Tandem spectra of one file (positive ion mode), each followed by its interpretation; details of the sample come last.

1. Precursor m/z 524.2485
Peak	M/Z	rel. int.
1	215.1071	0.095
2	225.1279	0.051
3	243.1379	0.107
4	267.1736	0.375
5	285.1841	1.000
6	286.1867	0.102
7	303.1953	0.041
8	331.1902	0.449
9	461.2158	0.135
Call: Ion C26H38NO10+, likely [M+NH4]+ of C26H34O10; structure open. (p = 0.88). Retention time: 4.9 min.
Annotated peaks: 215.1071 C14H15O2+; 225.1279 C16H17O+; 243.1379 C16H19O2+; 267.1736 C19H23O+; 285.1841 C19H25O2+; 303.1953 C19H27O3+; 331.1902 C20H27O4+; 461.2158 C25H33O8+

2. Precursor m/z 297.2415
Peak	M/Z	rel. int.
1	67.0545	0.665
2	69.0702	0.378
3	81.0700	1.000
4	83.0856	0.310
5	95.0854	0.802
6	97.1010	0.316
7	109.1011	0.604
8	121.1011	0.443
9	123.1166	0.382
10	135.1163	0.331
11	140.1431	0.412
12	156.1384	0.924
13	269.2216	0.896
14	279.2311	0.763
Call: Best ion formula, uncertain: C18H33O3+. (p = 0.86). Retention time: 4.9 min.
Annotated peaks: 67.0545 C5H7+; 69.0702 C5H9+; 81.0700 C6H9+; 83.0856 C6H11+; 95.0854 C7H11+; 97.1010 C7H13+; 109.1011 C8H13+; 121.1011 C9H13+; 123.1166 C9H15+; 135.1163 C10H15+; 279.2311 C18H31O2+

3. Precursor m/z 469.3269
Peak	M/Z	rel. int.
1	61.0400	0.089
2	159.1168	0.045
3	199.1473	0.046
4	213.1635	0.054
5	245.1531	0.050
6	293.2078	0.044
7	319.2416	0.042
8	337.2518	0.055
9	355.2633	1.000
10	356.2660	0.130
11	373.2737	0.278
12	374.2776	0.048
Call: Ion C25H45N2O6+, likely [M+NH4]+ of C25H41NO6; structure open. (p = 0.85). Retention time: 4.9 min.
Annotated peaks: 159.1168 C12H15+; 199.1473 C15H19+; 213.1635 C16H21+; 245.1531 C16H21O2+; 293.2078 C13H29N2O5+; 319.2416 C24H31+; 337.2518 C24H33O+; 355.2633 C24H35O2+; 373.2737 C24H37O3+
Possible structures for C25H41NO6 [M+NH4]+ (probability): CC(CCC(=O)O)C1CCC2C3C(O)CC4CC(OC(N)=O)CCC4(C)C3CC(O)C12C (in silico) 0.22; not listed 0.78

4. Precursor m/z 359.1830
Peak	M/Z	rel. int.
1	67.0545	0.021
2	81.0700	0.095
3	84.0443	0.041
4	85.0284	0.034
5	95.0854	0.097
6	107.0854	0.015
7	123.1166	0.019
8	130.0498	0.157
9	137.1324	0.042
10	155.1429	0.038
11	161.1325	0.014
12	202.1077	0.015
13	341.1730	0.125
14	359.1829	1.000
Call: Ion C19H28NaO5+, likely [M+Na]+ of C19H28O5; structure open. (p = 0.74). Retention time: 4.9 min.
Annotated peaks: 67.0545 C5H7+; 81.0700 C6H9+; 85.0284 C4H5O2+; 95.0854 C7H11+; 107.0854 C8H11+; 123.1166 C9H15+; 137.1324 C10H17+; 155.1429 C10H19O+; 161.1325 C12H17+; 341.1730 C19H26NaO4+; 359.1829 C19H28NaO5+ (precursor)

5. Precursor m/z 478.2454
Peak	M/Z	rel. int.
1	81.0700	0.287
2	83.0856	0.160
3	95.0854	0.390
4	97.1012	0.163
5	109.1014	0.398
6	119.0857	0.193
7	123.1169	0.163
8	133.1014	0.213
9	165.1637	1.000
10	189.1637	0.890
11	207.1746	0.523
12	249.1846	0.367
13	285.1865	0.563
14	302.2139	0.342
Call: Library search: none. No formula scored well. Neutral losses: C6H8O6 to 302.2139. Low-mass fragments fit 165.1637 C12H21+, 133.1014 C10H13+, 123.1169 C9H15+, 119.0857 C9H11+, 109.1014 C8H13+, 97.1012 C7H13+, 95.0854 C7H11+, 83.0856 C6H11+, 81.0700 C6H9+. Retention time: 4.8 min.

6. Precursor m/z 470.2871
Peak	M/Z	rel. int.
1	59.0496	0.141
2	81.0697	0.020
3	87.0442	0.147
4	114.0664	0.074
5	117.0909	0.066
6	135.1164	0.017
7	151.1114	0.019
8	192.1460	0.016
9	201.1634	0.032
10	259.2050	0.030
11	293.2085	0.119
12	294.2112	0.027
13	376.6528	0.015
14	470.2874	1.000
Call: Ion C26H41NNaO5+, likely [M+Na]+ of C26H41NO5; structure open. Likely class: Steroids and steroid derivatives. Another ion of the same compound would help confirm this. (p = 0.89). Retention time: 4.8 min.
Annotated peaks: 59.0496 C3H7O+; 81.0697 C6H9+; 87.0442 C4H7O2+; 117.0909 C6H13O2+; 135.1164 C10H15+; 151.1114 C10H15O+; 201.1634 C15H21+; 259.2050 C18H27O+; 293.2085 C16H30NaO3+; 470.2874 C26H41NNaO5+ (precursor)

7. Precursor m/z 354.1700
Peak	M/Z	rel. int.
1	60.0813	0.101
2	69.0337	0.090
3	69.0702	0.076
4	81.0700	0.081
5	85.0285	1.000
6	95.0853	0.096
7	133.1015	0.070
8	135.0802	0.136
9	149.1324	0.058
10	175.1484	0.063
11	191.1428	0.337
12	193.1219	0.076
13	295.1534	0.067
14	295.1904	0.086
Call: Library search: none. Formula candidates: C21H24NO4+ 0.84. If C21H24NO4+: peaks explained: 193.1219 C12H17O2+, 191.1428 C13H19O+, 175.1484 C13H19+, 149.1324 C11H17+, 135.0802 C9H11O+, 133.1015 C10H13+, 95.0853 C7H11+, 85.0285 C4H5O2+, 81.0700 C6H9+, 69.0702 C5H9+, 69.0337 C4H5O+, 60.0813 C3H10N+. Retention time: 4.9 min.

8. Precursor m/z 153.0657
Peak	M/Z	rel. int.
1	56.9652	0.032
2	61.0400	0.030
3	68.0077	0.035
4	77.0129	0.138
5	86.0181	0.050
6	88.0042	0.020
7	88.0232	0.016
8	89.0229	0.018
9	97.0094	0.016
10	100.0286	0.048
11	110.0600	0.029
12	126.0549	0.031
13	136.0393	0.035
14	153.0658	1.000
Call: Likely N1-Methyl-2-pyridone-5-carboxamide, Cn1cc(C(N)=O)ccc1=O (C7H8N2O2, [M+H]+). (p = 0.86). Retention time: 4.9 min.
Annotated peaks: 77.0129 C4HN2+; 110.0600 C6H8NO+; 126.0549 C6H8NO2+; 136.0393 C7H6NO2+; 153.0658 C7H9N2O2+ (precursor)
Possible structures for C7H8N2O2 [M+H]+ (probability): N1-Methyl-2-pyridone-5-carboxamide, Cn1cc(C(N)=O)ccc1=O 0.86; not listed 0.14

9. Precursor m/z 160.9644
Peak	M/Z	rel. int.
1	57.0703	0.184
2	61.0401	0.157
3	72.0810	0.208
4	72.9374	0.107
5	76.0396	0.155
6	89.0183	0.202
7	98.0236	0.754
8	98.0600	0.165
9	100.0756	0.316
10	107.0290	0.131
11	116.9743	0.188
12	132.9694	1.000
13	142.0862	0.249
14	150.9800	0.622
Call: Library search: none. No formula scored well. Neutral losses: CO to 132.9694, CO2 to 116.9743. Retention time: 4.8 min.

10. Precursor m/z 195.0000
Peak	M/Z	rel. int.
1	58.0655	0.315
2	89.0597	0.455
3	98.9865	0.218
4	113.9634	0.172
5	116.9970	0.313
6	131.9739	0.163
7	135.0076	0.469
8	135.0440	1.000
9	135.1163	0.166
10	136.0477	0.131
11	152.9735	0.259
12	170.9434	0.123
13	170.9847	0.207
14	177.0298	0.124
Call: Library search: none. No formula scored well. Retention time: 4.9 min.

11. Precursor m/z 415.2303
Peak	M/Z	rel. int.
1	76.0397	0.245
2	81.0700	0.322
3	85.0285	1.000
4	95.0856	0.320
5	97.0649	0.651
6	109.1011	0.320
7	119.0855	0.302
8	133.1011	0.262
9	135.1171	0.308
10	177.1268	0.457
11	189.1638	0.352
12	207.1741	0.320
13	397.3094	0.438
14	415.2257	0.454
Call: Best ion formula, uncertain: C21H35O8+. This scan alone may not settle the call. (p = 0.60). Retention time: 4.9 min.
Annotated peaks: 81.0700 C6H9+; 85.0285 C4H5O2+; 95.0856 C7H11+; 97.0649 C6H9O+; 109.1011 C8H13+; 119.0855 C9H11+; 133.1011 C10H13+; 135.1171 C10H15+; 177.1268 C12H17O+; 189.1638 C14H21+; 207.1741 C14H23O+

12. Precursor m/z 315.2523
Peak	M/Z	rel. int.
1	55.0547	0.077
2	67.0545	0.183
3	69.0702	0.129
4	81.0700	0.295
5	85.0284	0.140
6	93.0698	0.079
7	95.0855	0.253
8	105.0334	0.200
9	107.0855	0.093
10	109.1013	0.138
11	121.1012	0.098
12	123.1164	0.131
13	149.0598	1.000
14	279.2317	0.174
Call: Best ion formula, uncertain: C18H35O4+. (p = 0.83). Retention time: 4.9 min.
Annotated peaks: 55.0547 C4H7+; 67.0545 C5H7+; 69.0702 C5H9+; 81.0700 C6H9+; 85.0284 C4H5O2+; 93.0698 C7H9+; 95.0855 C7H11+; 105.0334 C7H5O+; 107.0855 C8H11+; 109.1013 C8H13+; 121.1012 C9H13+; 123.1164 C9H15+; 279.2317 C18H31O2+

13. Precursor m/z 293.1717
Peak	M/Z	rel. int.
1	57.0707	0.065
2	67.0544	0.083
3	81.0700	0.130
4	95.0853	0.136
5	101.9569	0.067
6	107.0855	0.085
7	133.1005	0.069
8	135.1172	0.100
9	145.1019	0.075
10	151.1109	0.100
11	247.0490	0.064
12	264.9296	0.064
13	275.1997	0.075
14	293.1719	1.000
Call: A weak lead: FA 15:2;O2, C15H26O4, [M+Na]+. Another ion of the same compound would help confirm this. (p = 0.64). Retention time: 4.9 min.
Annotated peaks: 57.0707 C4H9+; 67.0544 C5H7+; 81.0700 C6H9+; 95.0853 C7H11+; 107.0855 C8H11+; 133.1005 C10H13+; 135.1172 C10H15+; 145.1019 C11H13+; 151.1109 C10H15O+; 293.1719 C15H26NaO4+ (precursor)

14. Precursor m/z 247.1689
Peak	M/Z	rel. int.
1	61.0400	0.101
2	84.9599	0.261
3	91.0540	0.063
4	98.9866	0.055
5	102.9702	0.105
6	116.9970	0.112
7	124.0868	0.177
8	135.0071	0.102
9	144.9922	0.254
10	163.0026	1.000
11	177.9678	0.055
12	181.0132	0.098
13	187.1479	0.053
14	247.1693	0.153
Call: Composition C16H23O2+; not identified further. This scan alone may not settle the call. Some main peaks are unassigned, so the spectrum may be mixed. Retention time: 4.9 min.

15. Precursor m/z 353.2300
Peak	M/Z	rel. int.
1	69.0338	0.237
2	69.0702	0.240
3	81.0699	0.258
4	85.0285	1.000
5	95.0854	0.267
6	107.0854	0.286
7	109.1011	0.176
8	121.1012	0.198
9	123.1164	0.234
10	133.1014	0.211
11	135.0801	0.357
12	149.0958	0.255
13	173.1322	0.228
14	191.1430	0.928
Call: Ion C20H33O5+, likely [M+H]+ of C20H32O5; structure open. This scan alone may not settle the call. (p = 0.70). Retention time: 4.8 min.
Annotated peaks: 69.0338 C4H5O+; 69.0702 C5H9+; 81.0699 C6H9+; 85.0285 C4H5O2+; 95.0854 C7H11+; 107.0854 C8H11+; 109.1011 C8H13+; 121.1012 C9H13+; 123.1164 C9H15+; 133.1014 C10H13+; 135.0801 C9H11O+; 149.0958 C10H13O+; 173.1322 C13H17+; 191.1430 C13H19O+

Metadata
Species: Homo sapiens
Acquired on: Q Exactive
Preparation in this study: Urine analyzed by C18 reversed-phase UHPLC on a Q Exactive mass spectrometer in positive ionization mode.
Clinical group: healthy
Method: C18 RP-UHPLC positive mode, Q Exactive
Material: urine
Title: SEED Grants - - Urine
Repository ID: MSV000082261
